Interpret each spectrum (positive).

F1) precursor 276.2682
276.2681 (1.00) [C19H34N+ (precursor)] 91.0541 (0.37) [C7H7+ (loss of C12H27N)] 184.2057 (0.23) [C12H26N+ (loss of C7H8)] 58.0653 (0.10) [C3H8N+] 93.0698 (0.02) [C7H9+ (loss of C12H25N)]
107.0854 (0.01) [C8H11+ (loss of C11H23N)]
Ion C19H34N+, likely [M]+ of C19H34N; structure open. Likely class: Benzene and substituted derivatives. Estimated probability 0.72. It comes off at 5.6 min.
Ranked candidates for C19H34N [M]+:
- Benzyl-dimethyl-decylammonium, CCCCCCCCCC[N+](C)(C)Cc1ccccc1, p=0.29
- none of these, p=0.71

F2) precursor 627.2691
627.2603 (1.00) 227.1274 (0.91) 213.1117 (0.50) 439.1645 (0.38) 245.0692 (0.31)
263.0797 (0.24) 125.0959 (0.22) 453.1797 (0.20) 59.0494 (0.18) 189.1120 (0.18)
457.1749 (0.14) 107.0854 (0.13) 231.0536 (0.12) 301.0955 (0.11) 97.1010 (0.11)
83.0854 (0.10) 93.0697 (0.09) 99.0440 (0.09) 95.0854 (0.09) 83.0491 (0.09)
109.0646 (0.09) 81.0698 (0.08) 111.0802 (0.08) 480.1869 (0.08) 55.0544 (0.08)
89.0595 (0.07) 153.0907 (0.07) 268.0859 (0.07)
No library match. No confident formula. By mass alone: 125.0959 C8H13O+, 111.0802 C7H11O+, 109.0646 C7H9O+, 107.0854 C8H11+, 99.0440 C5H7O2+, 97.1010 C7H13+, 95.0854 C7H11+, 93.0697 C7H9+, 89.0595 C4H9O2+, 83.0854 C6H11+, 83.0491 C5H7O+, 81.0698 C6H9+, 59.0494 C3H7O+, 55.0544 C4H7+. It comes off at 5.6 min.

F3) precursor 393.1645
321.1432 (1.00) [C12H27NaO6P+ (loss of C3H4O2)] 393.1642 (0.75) [C15H31NaO8P+ (precursor)] 221.0547 (0.36) [C6H15NaO5P+ (loss of C9H16O3)] 146.9816 (0.33) [C2H5NaO4P+] 149.0231 (0.24) [C8H5O3+]
293.0757 (0.15) [C9H19NaO7P+ (loss of C6H12O)] 150.0265 (0.13) 322.1464 (0.09) 203.0443 (0.09) [C6H13NaO4P+ (loss of C9H18O4)] 99.0439 (0.08) [C5H7O2+]
123.0415 (0.07) [C5H8NaO2+] 125.0960 (0.07) [C8H13O+] 71.0855 (0.06) [C5H11+] 107.0855 (0.06) [C8H11+] 93.0698 (0.06) [C7H9+]
109.0646 (0.05) [C7H9O+] 95.0853 (0.05) [C7H11+] 375.2538 (0.05) 89.0597 (0.04) [C4H9O2+] 121.1013 (0.04) [C9H13+]
57.0701 (0.04) [C4H9+] 123.0801 (0.04) [C8H11O+]
Ion C15H31NaO8P+, likely [M+Na]+ of C15H31O8P; structure open. Estimated probability 0.73. It comes off at 5.6 min.
Ranked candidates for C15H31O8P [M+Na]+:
- 2-[bis(2-butoxyethoxy)phosphoryloxy]ethyl formate, CCCCOCCOP(=O)(OCCOC=O)OCCOCCCC, p=0.13
- CCCCOCCOP(=O)(OCCOCCCC)OCCC(=O)O (in silico), p=0.04
- none of these, p=0.83

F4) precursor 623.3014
623.3011 (1.00) [C30H48NaO12+ (precursor)] 209.0781 (0.33) [C9H14NaO4+] 435.1968 (0.18) [C21H32NaO8+ (loss of C9H16O4)] 437.2137 (0.16) [C21H34NaO8+ (loss of C9H14O4)] 211.0937 (0.12) [C9H16NaO4+]
227.1273 (0.12) [C12H19O4+] 125.0959 (0.07) [C8H13O+] 189.1118 (0.06) [C9H17O4+] 97.1010 (0.04) [C7H13+] 123.0802 (0.03) [C8H11O+]
436.2007 (0.03) 107.0854 (0.02) [C8H11+] 438.2163 (0.02) 81.0697 (0.02) [C6H9+] 163.1114 (0.02) [C11H15O+]
95.0854 (0.02) [C7H11+] 83.0853 (0.01) [C6H11+] 210.0815 (0.01)
Ion formula probably C30H48NaO12+. Estimated probability 0.58. It comes off at 5.6 min.

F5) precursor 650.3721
227.1274 (1.00) [C12H19O4+] 189.1119 (0.60) [C9H17O4+] 125.0959 (0.51) [C8H13O+] 445.2424 (0.39) [C22H37O9+] 97.1011 (0.29) [C7H13+]
415.2325 (0.28) [C21H35O8+] 427.2315 (0.26) [C22H35O8+] 397.2217 (0.21) [C21H33O7+] 399.2372 (0.21) [C21H35O7+] 109.1011 (0.20) [C8H13+]
173.1173 (0.20) [C9H17O3+] 569.3320 (0.17) [C30H49O10+ (loss of CH7NO3)] 107.0853 (0.15) [C8H11+] 245.1373 (0.14) [C12H21O5+] 67.0542 (0.12) [C5H7+]
335.1825 (0.12) 171.1017 (0.11) [C9H15O3+] 83.0855 (0.11) [C6H11+] 615.3364 (0.10) [C31H51O12+ (loss of H2O + NH3)] 123.0415 (0.10)
228.1300 (0.10) 89.0596 (0.09) [C4H9O2+] 95.0854 (0.09) [C7H11+] 155.1062 (0.09) [C9H15O2+] 153.0908 (0.09) [C9H13O2+]
93.0698 (0.09) [C7H9+] 135.0800 (0.08) [C9H11O+] 81.0698 (0.08) [C6H9+]
Ion formula probably C31H56NO13+. It comes off at 5.6 min.

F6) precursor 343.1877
57.0701 (1.00) [C4H9+] 243.0988 (0.72) [C8H20O6P+ (loss of C6H12O)] 163.0750 (0.62) [C10H11O2+ (loss of C4H21O5P)] 143.0102 (0.56) [C2H8O5P+] 98.9840 (0.51) [H4O4P+]
101.0960 (0.50) [C6H13O+] 83.0854 (0.45) [C6H11+] 55.0545 (0.39) [C4H7+] 105.0334 (0.35) [C7H5O+] 139.1114 (0.20) [C9H15O+]
124.9997 (0.20) [C2H6O4P+] 199.0728 (0.19) [C6H16O5P+ (loss of C8H16O2)] 59.0494 (0.17) [C3H7O+] 240.2320 (0.13) 95.0854 (0.13) [C7H11+]
85.0283 (0.13) [C4H5O2+] 343.1889 (0.13) [C14H32O7P+ (precursor)] 89.0595 (0.09) [C4H9O2+] 202.1800 (0.09) 121.1008 (0.09) [C9H13+]
81.0698 (0.09) [C6H9+] 186.2213 (0.07) 107.0854 (0.06) [C8H11+] 109.1010 (0.06) [C8H13+] 187.0361 (0.06) [C4H12O6P+ (loss of C10H20O)]
109.0647 (0.06) [C7H9O+] 69.0698 (0.05) [C5H9+] 143.0702 (0.05) [C7H11O3+]
[M+H]+ of C14H31O7P; a weak lead is bis(2-butoxyethyl) 2-hydroxyethyl phosphate, CCCCOCCOP(=O)(OCCO)OCCOCCCC or something close to it. Likely class: Organic phosphoric acids and derivatives. Estimated probability 0.52. It comes off at 5.6 min.
Ranked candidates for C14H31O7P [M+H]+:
- bis(2-butoxyethyl) 2-hydroxyethyl phosphate, CCCCOCCOP(=O)(OCCO)OCCOCCCC, p=0.14
- CCCCOCCOCCOP(=O)(O)OCCOCCCC (in silico), p=0.05
- none of these, p=0.81

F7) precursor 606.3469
227.1274 (1.00) [C12H19O4+] 189.1118 (0.57) [C9H17O4+] 401.2161 (0.56) [C20H33O8+] 125.0959 (0.46) [C8H13O+] 213.1117 (0.42) [C11H17O4+]
383.2055 (0.39) [C20H31O7+] 97.1011 (0.26) [C7H13+] 553.2993 (0.26) [C29H45O10+ (loss of 2 H2O + NH3)] 415.2319 (0.26) [C21H35O8+ (loss of C8H17NO4)] 175.0962 (0.24) [C8H15O4+]
397.2213 (0.24) [C21H33O7+] 571.3095 (0.23) [C29H47O11+ (loss of H2O + NH3)] 83.0854 (0.23) [C6H11+] 153.0907 (0.14) [C9H13O2+] 245.1377 (0.14) [C12H21O5+]
111.0803 (0.13) [C7H11O+] 171.1013 (0.10) [C9H15O3+] 535.2875 (0.10) 107.0853 (0.10) [C8H11+] 157.0856 (0.09) [C8H13O3+]
139.0751 (0.08) [C8H11O2+] 365.1949 (0.08) 228.1307 (0.08) 55.0544 (0.07) [C4H7+] 402.2201 (0.06)
231.1218 (0.05) [C11H19O5+] 67.0543 (0.05) [C5H7+] 384.2089 (0.05)
Ion formula probably C29H52NO12+. It comes off at 5.6 min.

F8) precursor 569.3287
569.3289 (1.00) [C28H50NaO10+ (precursor)] 409.2188 (0.17) [C20H34NaO7+ (loss of C8H16O3)] 381.2244 (0.14) [C19H34NaO6+ (loss of C9H16O4)] 125.0959 (0.10) [C8H13O+] 97.1011 (0.08) [C7H13+]
227.1272 (0.06) [C12H19O4+] 211.0937 (0.06) [C9H16NaO4+] 183.0992 (0.05) [C8H16NaO3+] 189.1118 (0.05) [C9H17O4+] 107.0854 (0.03) [C8H11+]
83.0854 (0.03) [C6H11+] 55.0545 (0.02) [C4H7+] 359.2422 (0.02) [C19H35O6+] 410.2220 (0.02) 67.0542 (0.02) [C5H7+]
181.1220 (0.02) [C11H17O2+] 81.0698 (0.02) [C6H9+] 143.1062 (0.02) [C8H15O2+] 79.0541 (0.02) [C6H7+] 382.2272 (0.01)
109.1010 (0.01) [C8H13+] 95.0854 (0.01) [C7H11+] 153.0908 (0.01) [C9H13O2+] 387.2368 (0.01) [C20H35O7+ (loss of C8H15NaO3)] 59.0493 (0.01) [C3H7O+]
99.0440 (0.01) [C5H7O2+] 123.0802 (0.01) [C8H11O+] 249.1092 (0.01) [C12H18NaO4+]
Ion formula probably C28H50NaO10+. It comes off at 5.6 min.

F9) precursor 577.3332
227.1271 (1.00) [C12H19O4+] 125.0959 (0.89) [C8H13O+] 59.0493 (0.82) [C3H7O+] 95.0854 (0.66) [C7H11+] 81.0698 (0.62) [C6H9+]
189.1119 (0.62) [C9H17O4+] 461.2501 (0.58) [C24H38NaO7+ (loss of C6H12O2)] 435.2326 (0.53) 213.1113 (0.46) [C11H17O4+] 83.0490 (0.46) [C5H7O+]
99.0440 (0.45) [C5H7O2+] 97.1012 (0.44) [C7H13+] 107.0853 (0.42) [C8H11+] 123.0803 (0.41) [C8H11O+] 111.0803 (0.39) [C7H11O+]
361.1971 (0.35) [C19H30NaO5+] 83.0853 (0.33) [C6H11+] 363.2135 (0.33) [C19H32NaO5+] 109.1011 (0.33) [C8H13+] 519.2919 (0.33) [C27H44NaO8+ (loss of C3H6O)]
419.2416 (0.32) [C24H35O6+ (loss of C6H15NaO3)] 109.0646 (0.32) [C7H9O+] 559.3224 (0.30) [C30H48NaO8+ (loss of H2O)] 541.2949 (0.30) 371.2060 (0.30) [C19H31O7+]
71.0491 (0.29) [C4H7O+] 55.0545 (0.29) [C4H7+] 335.1821 (0.28) [C17H28NaO5+]
Ion formula probably C30H50NaO9+. Estimated probability 0.56. It comes off at 5.6 min.

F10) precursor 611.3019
611.3013 (1.00) [C29H48NaO12+ (precursor)] 423.1972 (0.21) [C20H32NaO8+ (loss of C9H16O4)] 211.0938 (0.16) [C9H16NaO4+] 437.2137 (0.11) [C21H34NaO8+ (loss of C8H14O4)] 227.1273 (0.08) [C12H19O4+]
197.0782 (0.08) [C8H14NaO4+] 125.0960 (0.06) [C8H13O+] 189.1119 (0.05) [C9H17O4+] 213.1117 (0.04) [C11H17O4+] 97.1011 (0.03) [C7H13+]
83.0854 (0.03) [C6H11+] 424.2017 (0.02) 175.0963 (0.02) [C8H15O4+] 111.0803 (0.02) [C7H11O+] 107.0854 (0.02) [C8H11+]
438.2178 (0.01) 55.0544 (0.01) [C4H7+] 59.0493 (0.01) [C3H7O+] 171.1016 (0.01) [C9H15O3+] 225.1095 (0.01) [C10H18NaO4+]
249.1094 (0.01) [C12H18NaO4+] 153.0908 (0.01) [C9H13O2+] 157.0858 (0.01) [C8H13O3+] 95.0854 (0.01) [C7H11+] 212.0973 (0.01)
Ion formula probably C29H48NaO12+. It comes off at 5.6 min.

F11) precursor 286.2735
268.2630 (1.00) [C17H34NO+ (loss of H2O)] 286.2737 (0.48) [C17H36NO2+ (precursor)] 201.0543 (0.38) 113.0595 (0.17) [C6H9O2+ (loss of C11H27N)] 269.2664 (0.11)
100.0755 (0.11) [C5H10NO+ (loss of C12H26O)] 135.0438 (0.07) 86.0599 (0.06) [C4H8NO+]
Ion C17H36NO2+, likely [M+H]+ of C17H35NO2; structure open. Estimated probability 0.84. It comes off at 5.7 min.

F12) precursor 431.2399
431.2380 (1.00) [C18H40O9P+ (precursor)] 124.9997 (0.46) [C2H6O4P+] 57.0701 (0.46) [C4H9+] 199.0727 (0.40) [C6H16O5P+] 98.9840 (0.28) [H4O4P+]
71.0491 (0.27) [C4H7O+] 83.0855 (0.24) [C6H11+] 101.0960 (0.24) [C6H13O+] 143.0102 (0.23) [C2H8O5P+] 55.0545 (0.18) [C4H7+]
299.1615 (0.13) [C12H28O6P+ (loss of C6H12O3)] 133.0648 (0.13) [C9H9O+] 87.0440 (0.13) [C4H7O2+] 119.0854 (0.12) [C9H11+] 85.0647 (0.11) [C5H9O+]
243.0990 (0.11) [C8H20O6P+ (loss of C10H20O3)] 107.0855 (0.11) [C8H11+] 125.0961 (0.11) [C8H13O+] 169.0257 (0.11) [C4H10O5P+] 95.0855 (0.10) [C7H11+]
123.0414 (0.10) 59.0494 (0.10) [C3H7O+] 99.0438 (0.09) [C5H7O2+] 135.0802 (0.09) [C9H11O+] 81.0698 (0.09) [C6H9+]
175.0732 (0.08) 109.1013 (0.08) [C8H13+] 97.0647 (0.08) [C6H9O+]
Ion C18H40O9P+, likely [M+H]+ of C18H39O9P; structure open. Likely class: Organic phosphoric acids and derivatives. Estimated probability 0.82. It comes off at 5.7 min.
Ranked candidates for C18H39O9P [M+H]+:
- bis(2-butoxyethyl) 2-(4-hydroperoxybutoxy)ethyl phosphate, CCCCOCCOP(=O)(OCCOCCCC)OCCOCCCCOO, p=0.21
- none of these, p=0.79

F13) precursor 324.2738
89.0596 (1.00) [C4H9O2+] 195.1225 (0.68) [C8H19O5+ (loss of C8H19N)] 133.0857 (0.43) [C6H13O3+ (loss of C10H25NO2)] 307.2476 (0.41) [C16H35O5+ (loss of NH3)] 71.0855 (0.40) [C5H11+]
57.0701 (0.26) [C4H9+] 177.1120 (0.11) [C8H17O4+ (loss of C8H21NO)] 107.0702 (0.08) [C4H11O3+] 151.0962 (0.07) [C6H15O4+ (loss of C10H23NO)] 95.0853 (0.06) [C7H11+]
81.0699 (0.05) [C6H9+] 107.0853 (0.05) [C8H11+] 109.1013 (0.05) [C8H13+] 308.2498 (0.05) 69.0700 (0.04) [C5H9+]
130.0862 (0.04) 99.0804 (0.04) [C6H11O+] 99.0440 (0.04) [C5H7O2+]
Tentatively CCCCCCCCOCCOCCOCCOCCO (C16H34O5, [M+NH4]+). Likely class: Organooxygen compounds. Estimated probability 0.65. It comes off at 5.6 min.
Ranked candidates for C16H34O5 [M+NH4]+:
- CCCCCCCCOCCOCCOCCOCCO, p=0.65
- none of these, p=0.35

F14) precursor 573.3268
123.0803 (1.00) [C8H11O+] 189.1119 (0.98) [C9H17O4+] 125.0959 (0.96) [C8H13O+] 227.1274 (0.87) [C12H19O4+] 369.2265 (0.57) [C20H33O6+]
555.3153 (0.56) [C29H47O10+ (loss of H2O)] 97.1011 (0.50) [C7H13+] 413.2166 (0.50) [C21H33O8+ (loss of C8H16O3)] 89.0596 (0.38) [C4H9O2+] 81.0698 (0.35) [C6H9+]
95.0854 (0.35) [C7H11+] 385.2220 (0.34) [C20H33O7+ (loss of C9H16O4)] 187.0963 (0.33) [C9H15O4+] 141.0909 (0.28) [C8H13O2+] 107.0853 (0.27) [C8H11+]
133.0858 (0.24) [C6H13O3+] 245.1379 (0.21) [C12H21O5+] 83.0854 (0.21) [C6H11+] 151.0752 (0.21) [C9H11O2+] 243.1217 (0.20) [C12H19O5+]
153.0907 (0.20) [C9H13O2+] 79.0541 (0.19) [C6H7+] 387.2373 (0.19) [C20H35O7+ (loss of C9H14O4)] 143.1066 (0.18) [C8H15O2+] 59.0494 (0.17) [C3H7O+]
55.0545 (0.16) [C4H7+] 169.0858 (0.15) [C9H13O3+] 171.1017 (0.15) [C9H15O3+]
Ion formula probably C29H49O11+. Another ion of the same compound would help confirm this. Estimated probability 0.67. It comes off at 5.5 min.

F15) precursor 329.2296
329.2292 (1.00) [C16H34NaO5+ (precursor)] 91.0541 (0.11) [C7H7+] 99.0439 (0.04) [C5H7O2+] 98.9840 (0.02) 83.0854 (0.02) [C6H11+]
113.0960 (0.02) [C7H13O+] 97.1011 (0.02) [C7H13+] 125.0959 (0.01) [C8H13O+] 55.0545 (0.01) [C4H7+] 95.0854 (0.01) [C7H11+]
93.0697 (0.01) [C7H9+] 107.0853 (0.01) [C8H11+] 81.0697 (0.01) [C6H9+] 109.1010 (0.01) [C8H13+] 57.0701 (0.01) [C4H9+]
149.0234 (0.01) 111.0801 (0.01) [C7H11O+] 85.1011 (0.01) [C6H13+] 67.0542 (0.01) [C5H7+] 69.0699 (0.01) [C5H9+]
71.0491 (0.01) [C4H7O+] 121.1008 (0.01) [C9H13+] 79.0543 (0.01) [C6H7+] 92.0575 (0.01) 135.1165 (0.01) [C10H15+ (loss of C6H19NaO5)]
293.2112 (0.01) 127.1115 (0.01) [C8H15O+] 99.0803 (0.01) [C6H11O+]
Ion C16H34NaO5+, likely [M+Na]+ of C16H34O5; structure open. Likely class: Organooxygen compounds. Another ion of the same compound would help confirm this. Estimated probability 0.90. It comes off at 5.6 min.

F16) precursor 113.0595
113.0596 (1.00) [C6H9O2+ (precursor)] 69.0335 (0.64) [C4H5O+ (loss of C2H4O)] 96.0806 (0.07) 79.0542 (0.06) 69.0699 (0.04) [C5H9+ (loss of CO2)]
68.0495 (0.04) 70.0651 (0.03) 86.0599 (0.03) 67.0543 (0.03) [C5H7+ (loss of CH2O2)]
Tentatively (Hydroxyethyl)methacrylate, C=C(C)C(=O)OCCO (C6H10O3, [M+H-H2O]+). Estimated probability 0.67. It comes off at 5.6 min.
Ranked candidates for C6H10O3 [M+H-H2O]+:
- (Hydroxyethyl)methacrylate, C=C(C)C(=O)OCCO, p=0.67
- none of these, p=0.33

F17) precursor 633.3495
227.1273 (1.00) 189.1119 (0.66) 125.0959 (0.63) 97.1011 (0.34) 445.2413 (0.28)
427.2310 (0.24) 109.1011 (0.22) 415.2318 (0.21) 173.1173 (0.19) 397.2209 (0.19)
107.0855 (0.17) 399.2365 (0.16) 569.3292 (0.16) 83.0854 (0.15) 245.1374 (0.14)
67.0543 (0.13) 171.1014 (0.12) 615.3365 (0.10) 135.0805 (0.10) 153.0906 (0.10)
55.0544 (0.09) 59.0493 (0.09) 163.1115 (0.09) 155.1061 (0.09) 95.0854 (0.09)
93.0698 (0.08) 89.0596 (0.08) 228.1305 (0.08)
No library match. Candidate ion formulas, none certain: C32H49N4O9+ (score 0.09, explains 100%). By mass alone: 173.1173 C9H17O3+, 171.1014 C9H15O3+, 163.1115 C11H15O+, 155.1061 C9H15O2+, 135.0805 C9H11O+, 125.0959 C8H13O+, 109.1011 C8H13+, 107.0855 C8H11+, 97.1011 C7H13+, 95.0854 C7H11+, 93.0698 C7H9+, 89.0596 C4H9O2+, 83.0854 C6H11+, 67.0543 C5H7+, 59.0493 C3H7O+, 55.0544 C4H7+. It comes off at 5.6 min.

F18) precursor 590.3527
227.1273 (1.00) [C12H19O4+] 189.1119 (0.82) [C9H17O4+] 125.0959 (0.79) [C8H13O+] 97.1011 (0.46) [C7H13+] 123.0802 (0.43) [C8H11O+]
555.3131 (0.39) 413.2160 (0.35) [C21H33O8+ (loss of C8H19NO3)] 369.2266 (0.34) [C20H33O6+] 137.0596 (0.31) [C8H9O2+] 83.0854 (0.26) [C6H11+]
107.0854 (0.26) [C8H11+] 81.0697 (0.22) [C6H9+] 153.0908 (0.22) [C9H13O2+] 245.1374 (0.21) [C12H21O5+] 213.1111 (0.21) [C11H17O4+]
95.0854 (0.20) [C7H11+] 385.2211 (0.20) [C20H33O7+] 141.0907 (0.20) [C8H13O2+] 59.0493 (0.20) [C3H7O+] 228.1309 (0.18)
55.0544 (0.18) [C4H7+] 187.0966 (0.18) [C9H15O4+] 175.0961 (0.18) [C8H15O4+] 139.0751 (0.17) [C8H11O2+] 143.1063 (0.16) [C8H15O2+]
111.0803 (0.16) [C7H11O+] 151.0748 (0.16) [C9H11O2+] 387.2378 (0.15) [C20H35O7+]
Ion formula probably C29H52NO11+. Estimated probability 0.67. It comes off at 5.6 min.

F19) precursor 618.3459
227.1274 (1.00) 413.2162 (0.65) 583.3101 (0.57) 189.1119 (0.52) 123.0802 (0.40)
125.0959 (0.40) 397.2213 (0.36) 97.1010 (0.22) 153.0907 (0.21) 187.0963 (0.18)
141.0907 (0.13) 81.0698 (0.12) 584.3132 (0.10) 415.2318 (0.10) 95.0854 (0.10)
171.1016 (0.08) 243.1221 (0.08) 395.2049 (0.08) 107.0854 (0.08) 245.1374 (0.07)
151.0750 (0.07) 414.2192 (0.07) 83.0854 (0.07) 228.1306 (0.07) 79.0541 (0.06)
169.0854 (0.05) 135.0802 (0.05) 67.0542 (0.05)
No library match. Candidate ion formulas, none certain: C30H52NO12+ (score 0.18, explains 97%). Neutral losses: H2O + NH3 to 583.3101. By mass alone: 171.1016 C9H15O3+, 141.0907 C8H13O2+, 135.0802 C9H11O+, 125.0959 C8H13O+, 123.0802 C8H11O+, 107.0854 C8H11+, 97.1010 C7H13+, 95.0854 C7H11+, 83.0854 C6H11+, 81.0698 C6H9+, 79.0541 C6H7+, 67.0542 C5H7+. It comes off at 5.6 min.

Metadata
Source given for the study: built environment
MS platform: Q Exactive
Study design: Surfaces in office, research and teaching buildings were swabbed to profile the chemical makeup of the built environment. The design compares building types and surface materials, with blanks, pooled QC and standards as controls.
Surface location: floor_Lab
Setting: research building
Material: linoleum surface swab
Extract: 50% ethanol
Method: C18 positive ESI Q Exactive Plus
Project: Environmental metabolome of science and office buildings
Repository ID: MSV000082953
